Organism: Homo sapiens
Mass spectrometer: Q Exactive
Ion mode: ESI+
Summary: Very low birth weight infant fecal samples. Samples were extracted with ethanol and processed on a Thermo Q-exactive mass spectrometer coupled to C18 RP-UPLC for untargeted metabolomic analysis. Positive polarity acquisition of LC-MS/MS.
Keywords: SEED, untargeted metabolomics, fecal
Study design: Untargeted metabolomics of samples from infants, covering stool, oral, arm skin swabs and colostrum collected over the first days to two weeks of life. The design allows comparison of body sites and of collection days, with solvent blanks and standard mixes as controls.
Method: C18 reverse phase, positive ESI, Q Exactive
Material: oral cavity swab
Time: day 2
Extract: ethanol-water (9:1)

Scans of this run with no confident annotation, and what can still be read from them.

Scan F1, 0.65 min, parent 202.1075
strong (>30%): 56.9653 84.9599 85.0285 [C4H5O2+] 86.0603 [C4H8NO+] 95.0493 [C6H7O+] 97.0647 [C6H9O+] 99.0442 [C5H7O2+ (piece *C(=O)CCC(C)=O)] 121.0650 [C8H9O+ (CH7NO3 lost)] 125.0599 [C7H9O2+ (C2H7NO2 lost)] 137.0598 [C8H9O2+ (CH7NO2 lost)] 139.0753 [C8H11O2+ (CH5NO2 lost)] 141.0549 [C7H9O3+ (C2H7NO lost)] 143.0705 [C7H11O3+ (C2H5NO lost)] 149.0597 [C9H9O2+ (2 H2O + NH3 lost)] 155.0704 [C8H11O3+ (CH5NO lost)] 156.1385 167.0708 [C9H11O3+ (H2O + NH3 lost)] 183.0647 185.0806 [C9H13O4+ (NH3 lost)]
medium (5-30%): 71.0495 [C4H7O+ (piece *CCC(C)=O)] 81.0702 [C6H9+] 83.0494 [C5H7O+] 101.0235 [C4H5O3+] 109.0649 [C7H9O+ (C2H7NO3 lost)] 113.0598 [C6H9O2+ (C3H7NO2 lost)] 114.0551 [C5H8NO2+ (piece *NC(=O)CCC(C)=O)] 175.0282 193.0383
Likely 4-(4-oxopentanoylamino)butanoic acid, CC(=O)CCC(=O)NCCCC(=O)O (C9H15NO4, [M+H]+). Confidence 0.70.
Possible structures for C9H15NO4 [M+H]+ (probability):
- 0.70 4-(4-oxopentanoylamino)butanoic acid, CC(=O)CCC(=O)NCCCC(=O)O
- 0.30 something else

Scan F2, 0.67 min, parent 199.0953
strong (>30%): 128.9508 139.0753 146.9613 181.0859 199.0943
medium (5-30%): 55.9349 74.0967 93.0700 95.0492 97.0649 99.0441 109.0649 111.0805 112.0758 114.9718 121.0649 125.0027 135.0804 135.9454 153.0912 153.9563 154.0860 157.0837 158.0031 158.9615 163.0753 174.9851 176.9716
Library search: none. No confident formula. Losses from the precursor: H2O to 181.0859, 2 H2O to 163.0753, C2H4O2 to 139.0753, CH2O2 + H2O to 135.0804. By mass alone: 93.0700 C7H9+.

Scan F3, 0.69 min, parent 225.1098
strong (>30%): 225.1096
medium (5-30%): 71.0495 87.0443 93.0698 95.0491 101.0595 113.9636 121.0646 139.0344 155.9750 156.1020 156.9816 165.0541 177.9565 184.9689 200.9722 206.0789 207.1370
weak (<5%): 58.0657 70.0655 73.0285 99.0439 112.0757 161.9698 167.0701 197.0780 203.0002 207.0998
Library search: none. No confident formula. Losses from the precursor: H2O to 207.0998, C2H4 to 197.0780. By mass alone: 87.0443 C4H7O2+, 73.0285 C3H5O2+, 71.0495 C4H7O+, 70.0655 C4H8N+, 58.0657 C3H8N+.

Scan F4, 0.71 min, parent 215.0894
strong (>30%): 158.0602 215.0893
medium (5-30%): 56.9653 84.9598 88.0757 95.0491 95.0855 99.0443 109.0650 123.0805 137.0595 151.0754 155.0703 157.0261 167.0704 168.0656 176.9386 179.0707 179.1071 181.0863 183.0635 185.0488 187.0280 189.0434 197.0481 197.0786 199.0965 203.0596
Best ion formula, uncertain: C8H16NaO5+. The call may need more than this one scan.

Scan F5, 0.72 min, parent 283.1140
strong (>30%): 89.0598 [C4H9O2+] 133.0858 [C6H13O3+] 283.1145 [precursor]
medium (5-30%): 73.0286 [C3H5O2+] 87.0441 [C4H7O2+] 157.0170 237.0411 239.1487 265.0363
weak (<5%): 70.0655 84.9599 95.0495 163.0750 [C10H11O2+] 175.0277 177.1119 [C8H17O4+] 189.0435 199.0275
Best ion formula, uncertain: C12H20NaO6+. Confidence 0.68.

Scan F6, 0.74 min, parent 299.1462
strong (>30%): 87.0442 [C4H7O2+] 299.1459 [precursor]
medium (5-30%): 89.0598 [C4H9O2+] 131.0702 [C6H11O3+] 133.0861 [C6H13O3+] 214.9998 219.1229 [C10H19O5+ (C3H5NaO lost)] 237.1337 [C10H21O6+ (C3H3Na lost)] 283.1732
weak (<5%): 70.0655 71.0495 98.0603 112.0869 123.1186 164.0712 167.0708 175.0960 [C8H15O4+] 177.1115 [C8H17O4+] 187.0278 205.0384 229.0015 241.1044 [C10H18NaO5+ (C3H6O lost)] 281.0100
Best ion formula, uncertain: C13H24NaO6+. A better scan would help confirm this. Confidence 0.82.

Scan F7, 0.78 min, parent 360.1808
strong (>30%): 105.0337 [C7H5O+] 163.0753 [C10H11O2+]
medium (5-30%): 149.0597 [C9H9O2+] 164.0792 199.1436
weak (<5%): 96.9177 127.0393 [C6H7O3+]
[M+NH4]+ of C20H22O5; best candidate, uncertain: Di(propylene glycol) dibenzoate, CC(COCC(C)OC(=O)c1ccccc1)OC(=O)c1ccccc1. Confidence 0.62.
Possible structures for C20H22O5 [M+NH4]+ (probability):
- 0.62 Di(propylene glycol) dibenzoate, CC(COCC(C)OC(=O)c1ccccc1)OC(=O)c1ccccc1
- 0.14 2-(2-benzoyloxypropoxy)propyl benzoate, CC(COC(=O)c1ccccc1)OCC(C)OC(=O)c1ccccc1
- 0.06 2-(1-benzoyloxypropan-2-yloxy)propyl benzoate, CC(COC(=O)c1ccccc1)OC(C)COC(=O)c1ccccc1
- 0.04 3-(3-benzoyloxypropoxy)propyl benzoate, O=C(OCCCOCCCOC(=O)c1ccccc1)c1ccccc1
- 0.14 something else

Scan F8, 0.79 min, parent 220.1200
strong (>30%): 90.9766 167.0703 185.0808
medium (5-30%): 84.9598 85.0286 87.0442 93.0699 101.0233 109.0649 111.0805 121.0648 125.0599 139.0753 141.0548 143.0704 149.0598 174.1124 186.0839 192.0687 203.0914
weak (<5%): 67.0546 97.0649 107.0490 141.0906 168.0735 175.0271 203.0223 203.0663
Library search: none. No confident formula. By mass alone: 87.0442 C4H7O2+, 85.0286 C4H5O2+.

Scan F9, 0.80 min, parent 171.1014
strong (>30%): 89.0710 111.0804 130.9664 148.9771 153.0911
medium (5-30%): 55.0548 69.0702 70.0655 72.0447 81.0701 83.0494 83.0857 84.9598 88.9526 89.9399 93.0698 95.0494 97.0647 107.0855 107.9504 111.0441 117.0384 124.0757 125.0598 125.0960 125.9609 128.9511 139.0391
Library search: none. No confident formula. Losses from the precursor: H2O to 153.0911, C2H6O to 125.0598, C2H4O2 to 111.0804, CH2O2 + H2O to 107.0855. By mass alone: 107.0855 C8H11+, 95.0494 C6H7O+, 93.0698 C7H9+, 83.0857 C6H11+, 83.0494 C5H7O+, 81.0701 C6H9+, 69.0702 C5H9+, 55.0548 C4H7+.

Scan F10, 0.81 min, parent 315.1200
strong (>30%): 149.0598 [C9H9O2+]
medium (5-30%): 105.0335 [C7H5O+] 150.0631
Best ion formula, uncertain: C16H20NaO5+. May be an in-source fragment. Confidence 0.62.

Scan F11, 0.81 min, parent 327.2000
strong (>30%): 89.0599 [C4H9O2+] 133.0858 [C6H13O3+]
medium (5-30%): 73.0287 [C3H5O2+] 87.0441 [C4H7O2+] 98.9841 131.0163 177.1122 [C8H17O4+] 181.0063 258.0600 283.1742 [C12H27O7+ (C2H4O lost)]
weak (<5%): 50.9453
[M+H]+ of C14H30O8; best candidate, uncertain: heptaethylene glycol, OCCOCCOCCOCCOCCOCCOCCO. Confidence 0.59.
Possible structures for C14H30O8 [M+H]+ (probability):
- 0.59 heptaethylene glycol, OCCOCCOCCOCCOCCOCCOCCO
- 0.41 something else

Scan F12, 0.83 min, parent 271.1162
strong (>30%): 87.0441 [C4H7O2+] 271.1147 [precursor]
medium (5-30%): 84.9598 103.0390 [C4H7O3+] 131.0704 [C6H11O3+] 174.9001 175.0967 [C8H15O4+ (C3H5NaO2 lost)] 192.9104 201.0427 203.0222 219.1230 [C10H19O5+ (CHNaO lost)] 220.9058 235.1163 [C10H19O6+ (CHNa lost)] 248.9013
weak (<5%): 70.0654 89.0597 [C4H9O2+] 95.0853 109.0645 133.0855 [C6H13O3+] 199.0631 210.9202 237.1339 238.9154 249.0274 266.9102
Best ion formula, uncertain: C11H20NaO6+. Confidence 0.51.

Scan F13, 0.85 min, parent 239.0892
strong (>30%): 59.0496 [C3H7O+] 89.0598 [C4H9O2+] 105.0336 [C7H5O+] 163.0754 [C10H11O2+ (H5NaO3 lost)] 239.0890 [precursor]
medium (5-30%): 73.0288 [C3H5O2+] 106.0367 133.0859 [C6H13O3+] 164.0788 195.1226
weak (<5%): 87.0440 [C4H7O2+] 124.9523 139.0753 [C8H11O2+] 149.0596 [C9H9O2+ (CH7NaO3 lost)] 151.0964
Best ion formula, uncertain: C10H16NaO5+. A better scan would help confirm this. Confidence 0.79.

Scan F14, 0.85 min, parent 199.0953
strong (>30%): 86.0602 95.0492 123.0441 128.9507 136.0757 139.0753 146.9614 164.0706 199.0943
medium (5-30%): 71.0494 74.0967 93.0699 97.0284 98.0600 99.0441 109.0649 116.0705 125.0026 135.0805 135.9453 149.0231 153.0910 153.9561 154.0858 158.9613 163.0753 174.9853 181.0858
Likely formula C10H14O4 ([M+H]+, ion C10H15O4+). Much of the strong signal is not assigned to this ion.

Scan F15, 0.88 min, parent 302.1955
strong (>30%): 102.0913 [C5H12NO+] 302.1955 [precursor]
medium (5-30%): 62.0606 [C2H8NO+] 70.0655 [C4H8N+] 89.0232 [C3H5O3+] 123.1169 [C9H15+] 137.0598 [C8H9O2+] 151.0391 [C8H7O3+]
weak (<5%): 81.0702 112.0868 139.1232 189.0440
[M+H]+ of C15H27NO5; best candidate, uncertain: CC1(C)CC(OC(=O)CCC(=O)O)CC(C)(C)N1CCO. Confidence 0.61.
Possible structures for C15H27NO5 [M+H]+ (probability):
- 0.61 CC1(C)CC(OC(=O)CCC(=O)O)CC(C)(C)N1CCO
- 0.05 CC1(C)CC(O)CC(C)(C)N1CCOC(=O)CCC(=O)O
- 0.04 CCON1C(C)(C)CC(OC(=O)CCC(=O)O)CC1(C)C
- 0.03 CC(O)N1C(C)(C)CC(OC(=O)CCC(=O)O)CC1(C)C
- 0.27 something else

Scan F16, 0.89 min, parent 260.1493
strong (>30%): 74.0967 [C4H12N+] 98.0602 [C5H8NO+] 125.0962 [C8H13O+] 126.0551 [C6H8NO2+] 143.1068 [C8H15O2+] 237.9083 242.1753
medium (5-30%): 57.0705 [C4H9+] 70.0654 [C4H8N+] 81.0698 [C6H9+] 83.0494 [C5H7O+] 84.9600 87.0443 [C4H7O2+] 95.0492 [C6H7O+] 97.0646 [C6H9O+] 97.1012 [C7H13+] 99.0441 [C5H7O2+] 102.0549 [C4H8NO2+] 113.0597 [C6H9O2+] 137.0594 [C8H9O2+] 139.0390 [C7H7O3+] 158.9739 171.1126 216.0883 224.1645 233.0695 242.9946 243.0312
Best ion formula, uncertain: C12H22NO5+. Confidence 0.87.

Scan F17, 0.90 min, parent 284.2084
strong (>30%): 89.0598 [C4H9O2+] 133.0859 [C6H13O3+] 239.1489 [C10H23O6+ (C2H7N lost)]
medium (5-30%): 70.0655 73.0287 [C3H5O2+] 87.0443 [C4H7O2+] 112.0869 177.1123 240.1529 242.9951
weak (<5%): 151.0967 223.0949
[M+NH4]+ of C12H26O6; best candidate, uncertain: 3,6,9,12,15-Pentaoxaheptadecan-1-ol, CCOCCOCCOCCOCCOCCO. Confidence 0.54.
Possible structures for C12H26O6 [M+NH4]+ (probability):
- 0.54 3,6,9,12,15-Pentaoxaheptadecan-1-ol, CCOCCOCCOCCOCCOCCO
- 0.46 something else

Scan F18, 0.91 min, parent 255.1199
strong (>30%): 89.0598 [C4H9O2+] 133.0859 [C6H13O3+] 239.1489 255.1196 [precursor]
medium (5-30%): 84.9598 87.0441 [C4H7O2+] 151.0967 [C6H15O4+] 177.1118 [C8H17O4+ (C3H3NaO lost)] 204.9333 213.9222 232.9280 250.9391
weak (<5%): 97.0646 158.9273 195.1220 215.0566 230.0098
Likely formula C11H20O5 ([M+Na]+, ion C11H20NaO5+). A better scan would help confirm this. Confidence 0.75.

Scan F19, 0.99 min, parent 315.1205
strong (>30%): 149.0599 [C9H9O2+ (piece *CCOC(=O)c1ccccc1)]
medium (5-30%): 105.0336 [C7H5O+ benzoyl] 150.0632
Likely Diethylene glycol dibenzoate, O=C(OCCOCCOC(=O)c1ccccc1)c1ccccc1 (C18H18O5, [M+H]+). Confidence 0.84.
Possible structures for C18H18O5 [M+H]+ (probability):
- 0.84 Diethylene glycol dibenzoate, O=C(OCCOCCOC(=O)c1ccccc1)c1ccccc1
- 0.16 something else
